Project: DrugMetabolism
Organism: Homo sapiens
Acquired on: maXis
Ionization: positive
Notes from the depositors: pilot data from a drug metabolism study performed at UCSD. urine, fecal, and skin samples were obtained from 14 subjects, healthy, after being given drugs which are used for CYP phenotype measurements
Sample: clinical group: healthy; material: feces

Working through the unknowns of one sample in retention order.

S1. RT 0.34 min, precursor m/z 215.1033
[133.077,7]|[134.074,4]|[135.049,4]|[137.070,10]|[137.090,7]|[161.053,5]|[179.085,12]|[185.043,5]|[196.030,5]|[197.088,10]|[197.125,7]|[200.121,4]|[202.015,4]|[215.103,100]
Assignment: Tentative composition C9H15N2O4+. A better scan would help confirm this.

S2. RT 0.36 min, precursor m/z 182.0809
[113.962,8]|[123.042,24] "C7H7O2+ (loss of C2H5NO)"|[128.022,8]|[136.074,96] "C8H10NO+ tyrosine immonium"|[137.076,5]|[139.964,6]|[141.956,23]|[147.039,10]|[156.092,5]|[159.967,19]|[165.052,100] "C9H9O3+ (loss of NH3)"|[166.049,7] "C8H8NO3+ (loss of CH4)"|[177.988,8]|[182.080,51] "precursor"
Assignment: Tyrosine, NC(Cc1ccc(O)cc1)C(=O)O; C9H11NO3, [M+H]+. No standard was run. Likely class: Carboxylic acids and derivatives. A better scan would help confirm this. Confidence 0.91.
Chance of each structure for C9H11NO3 [M+H]+: Tyrosine, NC(Cc1ccc(O)cc1)C(=O)O: 91%; not listed: 9%

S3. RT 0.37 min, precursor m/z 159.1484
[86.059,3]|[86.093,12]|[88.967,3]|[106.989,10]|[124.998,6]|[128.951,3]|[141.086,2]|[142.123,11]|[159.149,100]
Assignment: Composition C8H19N2O+; not identified further. A better scan would help confirm this.

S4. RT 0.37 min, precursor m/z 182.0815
[99.950,7]|[119.047,23]|[123.042,46] "C7H7O2+ (loss of C2H5NO)"|[129.098,8]|[136.074,78] "C8H10NO+ tyrosine immonium"|[137.046,6]|[141.956,7]|[142.958,9]|[147.037,11]|[159.946,8]|[159.970,28]|[165.054,100] "C9H9O3+ (loss of NH3)"|[168.011,8]|[182.080,65] "precursor"
Assignment: Tyrosine, NC(Cc1ccc(O)cc1)C(=O)O; C9H11NO3, [M+H]+. No standard was run. A better scan would help confirm this. Confidence 0.91.
Chance of each structure for C9H11NO3 [M+H]+: Tyrosine, NC(Cc1ccc(O)cc1)C(=O)O: 91%; not listed: 9%

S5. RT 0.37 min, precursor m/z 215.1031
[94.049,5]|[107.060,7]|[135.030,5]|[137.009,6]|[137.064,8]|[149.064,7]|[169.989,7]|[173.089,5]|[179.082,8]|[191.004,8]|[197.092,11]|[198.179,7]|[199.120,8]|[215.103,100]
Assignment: Tentative composition C9H15N2O4+. A better scan would help confirm this.

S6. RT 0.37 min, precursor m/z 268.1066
[105.030,5] "C2H5N2O3+"|[110.071,5] "C5H8N3+"|[119.038,10]|[133.048,11] "C5H9O4+"|[136.061,100] "C5H6N5+"|[137.048,16]|[185.958,6]|[204.931,5]|[207.095,5]|[235.076,5]|[235.140,6]|[248.067,7]|[264.980,6]|[268.107,46]
Assignment: [M+H]+ of C10H13N5O4; probably Adenosine, Nc1ncnc2c1ncn2C1OC(CO)C(O)C1O or a near isomer. A better scan would help confirm this. Confidence 0.72.
Chance of each structure for C10H13N5O4 [M+H]+: Adenosine, Nc1ncnc2c1ncn2C1OC(CO)C(O)C1O: 37%; 2-(6-aminopurin-9-yl)oxane-3,4,5-triol, Nc1ncnc2c1ncn2C1OCC(O)C(O)C1O: 3%; not listed: 60%

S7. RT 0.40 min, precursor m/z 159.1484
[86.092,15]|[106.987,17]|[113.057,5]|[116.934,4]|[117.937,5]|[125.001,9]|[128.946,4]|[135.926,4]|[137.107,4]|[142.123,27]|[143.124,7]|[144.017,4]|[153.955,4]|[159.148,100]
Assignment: Tentative composition C8H19N2O+. A better scan would help confirm this.

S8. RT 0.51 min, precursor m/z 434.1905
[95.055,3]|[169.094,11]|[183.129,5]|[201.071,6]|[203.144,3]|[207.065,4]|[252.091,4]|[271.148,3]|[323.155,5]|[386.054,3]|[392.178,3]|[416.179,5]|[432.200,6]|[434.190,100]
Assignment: Losses from the precursor: H2O to 416.179, C2H2O to 392.178.
